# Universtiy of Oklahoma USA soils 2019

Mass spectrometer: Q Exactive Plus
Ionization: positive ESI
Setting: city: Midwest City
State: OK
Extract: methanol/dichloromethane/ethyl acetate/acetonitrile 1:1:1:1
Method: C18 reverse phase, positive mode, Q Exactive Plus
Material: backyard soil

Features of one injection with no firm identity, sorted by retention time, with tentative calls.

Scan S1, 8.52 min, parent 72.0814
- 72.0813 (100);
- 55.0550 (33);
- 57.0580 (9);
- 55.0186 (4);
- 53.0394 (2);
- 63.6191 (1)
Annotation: Ion formula probably C4H10N+. (p = 0.87).
Peak formulas, by exact mass: 55.0550 = C4H7+; 72.0813 = C4H10N+ precursor

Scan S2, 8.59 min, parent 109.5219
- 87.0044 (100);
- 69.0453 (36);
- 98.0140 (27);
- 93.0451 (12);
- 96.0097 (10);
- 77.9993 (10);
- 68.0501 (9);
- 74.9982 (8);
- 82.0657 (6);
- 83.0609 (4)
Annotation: No confident formula. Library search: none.

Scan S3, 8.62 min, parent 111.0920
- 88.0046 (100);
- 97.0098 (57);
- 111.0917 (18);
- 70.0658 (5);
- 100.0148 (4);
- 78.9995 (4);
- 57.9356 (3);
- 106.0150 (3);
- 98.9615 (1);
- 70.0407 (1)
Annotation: Ion formula C6H11N2+; adduct and structure open. This scan alone may not settle the call. Some main peaks are unassigned, so the spectrum may be mixed.

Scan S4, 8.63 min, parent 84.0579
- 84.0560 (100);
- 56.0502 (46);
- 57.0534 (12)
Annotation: C3H6N3+; most likely C3H5N3 as [M+H]+. No structure assigned.

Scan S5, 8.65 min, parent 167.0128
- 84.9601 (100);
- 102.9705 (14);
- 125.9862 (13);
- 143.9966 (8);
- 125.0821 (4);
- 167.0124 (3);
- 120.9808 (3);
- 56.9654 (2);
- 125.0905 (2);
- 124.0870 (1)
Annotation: Reads as inorganic or metal-containing ion. (p = 0.80)

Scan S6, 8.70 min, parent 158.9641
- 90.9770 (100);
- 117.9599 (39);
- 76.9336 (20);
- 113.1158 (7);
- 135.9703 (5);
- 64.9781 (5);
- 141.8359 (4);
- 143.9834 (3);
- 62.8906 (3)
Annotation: Reads as inorganic or metal-containing ion. (p = 0.80)

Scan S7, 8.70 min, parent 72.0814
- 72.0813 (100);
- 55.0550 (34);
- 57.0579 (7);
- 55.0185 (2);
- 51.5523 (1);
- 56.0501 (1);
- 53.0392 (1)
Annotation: Ion formula probably C4H10N+. (p = 0.87).
Peak formulas, by exact mass: 55.0550 = C4H7+; 72.0813 = C4H10N+ precursor

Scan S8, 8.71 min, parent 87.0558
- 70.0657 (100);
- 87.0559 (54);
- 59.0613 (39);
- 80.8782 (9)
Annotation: Ion formula C3H7N2O+; adduct and structure open. This scan alone may not settle the call.
